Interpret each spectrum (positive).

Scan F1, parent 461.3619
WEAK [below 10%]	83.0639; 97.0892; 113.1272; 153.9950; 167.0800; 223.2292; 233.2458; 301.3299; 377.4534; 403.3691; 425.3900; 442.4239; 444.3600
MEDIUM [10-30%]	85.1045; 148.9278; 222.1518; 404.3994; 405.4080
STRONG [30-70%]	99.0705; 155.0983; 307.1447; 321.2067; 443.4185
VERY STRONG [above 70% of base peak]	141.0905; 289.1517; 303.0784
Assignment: Tentative composition C29H49O4+. A better scan would help confirm this. Much of the strong signal is not assigned to this ion. Retention 54.9 min.

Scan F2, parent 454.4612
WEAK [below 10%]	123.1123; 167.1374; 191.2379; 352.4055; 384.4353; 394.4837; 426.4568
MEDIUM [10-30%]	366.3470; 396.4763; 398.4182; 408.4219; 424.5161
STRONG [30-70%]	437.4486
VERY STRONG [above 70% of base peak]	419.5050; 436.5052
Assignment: Tentative composition C29H60NO2+. Much of the strong signal is not assigned to this ion. Retention 55.2 min.

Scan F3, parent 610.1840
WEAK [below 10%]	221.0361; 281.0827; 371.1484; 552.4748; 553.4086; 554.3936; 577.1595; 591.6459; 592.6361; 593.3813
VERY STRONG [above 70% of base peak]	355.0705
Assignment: Likely siloxane background ion. A better scan would help confirm this. (p = 0.93). Retention 55.2 min.

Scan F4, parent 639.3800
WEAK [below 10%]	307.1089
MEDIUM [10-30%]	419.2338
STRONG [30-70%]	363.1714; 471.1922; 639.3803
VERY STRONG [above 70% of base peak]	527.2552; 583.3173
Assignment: Mass differences fit C4H8 to 583.3173. Ranked ion formulas (unconfirmed): C38H56O6P+, score 0.38. Retention 55.4 min.

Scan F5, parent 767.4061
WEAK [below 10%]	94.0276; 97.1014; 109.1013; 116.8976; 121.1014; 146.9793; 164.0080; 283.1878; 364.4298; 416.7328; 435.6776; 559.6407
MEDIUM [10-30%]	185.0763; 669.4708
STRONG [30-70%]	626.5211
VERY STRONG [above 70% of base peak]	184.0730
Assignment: Small ions: 121.1014 C9H13+, 109.1013 C8H13+, 97.1014 C7H13+. Retention 55.5 min.

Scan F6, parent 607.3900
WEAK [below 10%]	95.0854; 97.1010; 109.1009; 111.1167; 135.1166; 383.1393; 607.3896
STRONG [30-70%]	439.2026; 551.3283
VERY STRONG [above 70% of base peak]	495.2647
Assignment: C38H56O4P+; most likely C38H55O4P as [M+H]+. No structure assigned. (p = 0.80). Retention 55.6 min.
Peak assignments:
- 607.3896: C38H56O4P+ precursor
- 551.3283: C34H48O4P+
- 495.2647: C30H40O4P+
- 439.2026: C26H32O4P+
- 383.1393: C22H24O4P+
- 109.1009: C8H13+
- 97.1010: C7H13+
- 95.0854: C7H11+
Chance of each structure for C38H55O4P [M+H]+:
- CC(C)(C)c1ccc(OP(=O)(Oc2ccc(C(C)(C)C)cc2C(C)(C)C)Oc2ccc(C(C)(C)C)cc2C(C)(C)C)cc1 (in silico) 0.15
- (2-tert-butylphenyl) bis(2,4-ditert-butylphenyl) phosphate, CC(C)(C)c1ccc(OP(=O)(Oc2ccccc2C(C)(C)C)Oc2ccc(C(C)(C)C)cc2C(C)(C)C)c(C(C)(C)C)c1 0.06
- other 0.79

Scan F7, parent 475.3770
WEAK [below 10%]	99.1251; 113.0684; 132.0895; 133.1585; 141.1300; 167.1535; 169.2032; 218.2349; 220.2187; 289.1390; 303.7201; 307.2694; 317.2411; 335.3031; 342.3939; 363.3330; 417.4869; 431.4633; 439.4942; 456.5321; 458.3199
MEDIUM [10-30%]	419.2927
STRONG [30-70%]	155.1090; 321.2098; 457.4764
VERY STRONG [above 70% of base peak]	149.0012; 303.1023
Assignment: Tentative composition C30H51O4+. A better scan would help confirm this. Much of the strong signal is not assigned to this ion. Retention 56.0 min.

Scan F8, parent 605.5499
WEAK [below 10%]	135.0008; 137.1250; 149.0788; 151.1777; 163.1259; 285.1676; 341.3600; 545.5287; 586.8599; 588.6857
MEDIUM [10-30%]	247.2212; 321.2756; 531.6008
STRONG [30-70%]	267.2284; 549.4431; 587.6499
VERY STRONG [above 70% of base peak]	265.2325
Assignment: Ion formula C39H73O4+; adduct and structure open. A better scan would help confirm this. Much of the strong signal is not assigned to this ion. Retention 56.1 min.

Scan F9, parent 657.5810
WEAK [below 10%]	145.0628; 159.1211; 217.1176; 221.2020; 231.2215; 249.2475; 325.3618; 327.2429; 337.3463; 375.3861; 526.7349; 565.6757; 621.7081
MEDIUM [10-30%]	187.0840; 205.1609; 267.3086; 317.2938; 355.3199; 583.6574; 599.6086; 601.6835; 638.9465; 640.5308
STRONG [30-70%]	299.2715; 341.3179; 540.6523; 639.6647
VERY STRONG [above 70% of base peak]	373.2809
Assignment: Tentative composition C43H77O4+. Much of the strong signal is not assigned to this ion. Retention 56.2 min.

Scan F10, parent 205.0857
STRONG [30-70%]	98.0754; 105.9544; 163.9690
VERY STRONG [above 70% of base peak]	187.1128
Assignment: Tentative composition C12H13O3+. Retention 56.4 min.

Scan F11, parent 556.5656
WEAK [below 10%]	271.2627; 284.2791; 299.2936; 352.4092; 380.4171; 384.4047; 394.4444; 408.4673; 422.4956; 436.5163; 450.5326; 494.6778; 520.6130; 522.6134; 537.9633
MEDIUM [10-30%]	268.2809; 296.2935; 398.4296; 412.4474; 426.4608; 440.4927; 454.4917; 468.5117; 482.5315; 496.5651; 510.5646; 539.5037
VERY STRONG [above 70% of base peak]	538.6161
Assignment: Tentative composition C35H74NO3+. A better scan would help confirm this. Much of the strong signal is not assigned to this ion. Retention 56.6 min.

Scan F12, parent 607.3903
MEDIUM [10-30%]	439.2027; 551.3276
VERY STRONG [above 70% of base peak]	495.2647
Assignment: C38H56O4P+; most likely C38H55O4P as [M+H]+. No structure assigned. Likely class: Organic phosphoric acids and derivatives. (p = 0.88). Retention 56.6 min.
Peak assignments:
- 551.3276: C34H48O4P+
- 495.2647: C30H40O4P+
- 439.2027: C26H32O4P+
Chance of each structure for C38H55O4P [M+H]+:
- CC(C)(C)c1ccc(OP(=O)(Oc2ccc(C(C)(C)C)cc2C(C)(C)C)Oc2ccc(C(C)(C)C)cc2C(C)(C)C)cc1 (in silico) 0.16
- (2-tert-butylphenyl) bis(2,4-ditert-butylphenyl) phosphate, CC(C)(C)c1ccc(OP(=O)(Oc2ccccc2C(C)(C)C)Oc2ccc(C(C)(C)C)cc2C(C)(C)C)c(C(C)(C)C)c1 0.04
- other 0.80

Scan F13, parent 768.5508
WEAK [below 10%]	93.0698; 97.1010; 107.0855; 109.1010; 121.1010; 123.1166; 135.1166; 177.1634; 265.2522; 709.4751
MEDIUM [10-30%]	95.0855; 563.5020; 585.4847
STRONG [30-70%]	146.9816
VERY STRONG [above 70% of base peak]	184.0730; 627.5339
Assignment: Mass differences fit C2H8NO4P to 627.5339. Small ions: 135.1166 C10H15+, 121.1010 C9H13+, 109.1010 C8H13+, 95.0855 C7H11+. Retention 56.8 min.

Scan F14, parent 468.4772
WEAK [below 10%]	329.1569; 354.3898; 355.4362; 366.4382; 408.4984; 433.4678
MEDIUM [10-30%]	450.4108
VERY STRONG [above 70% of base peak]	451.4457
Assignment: Tentative composition C30H62NO2+. Retention 56.9 min.

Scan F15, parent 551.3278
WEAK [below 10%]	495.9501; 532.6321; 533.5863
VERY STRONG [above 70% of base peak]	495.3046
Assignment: Tentative composition C34H48O4P+. A better scan would help confirm this. Retention 56.9 min.

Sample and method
Source: Homo sapiens
Instrument: LTQ Orbitrap Velos
Method: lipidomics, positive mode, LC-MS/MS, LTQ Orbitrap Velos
Time: 48 h
Extract: MPLEx chloroform/methanol, lipid phase
Treatment: mock infection
Material: primary human airway epithelial cells
Study: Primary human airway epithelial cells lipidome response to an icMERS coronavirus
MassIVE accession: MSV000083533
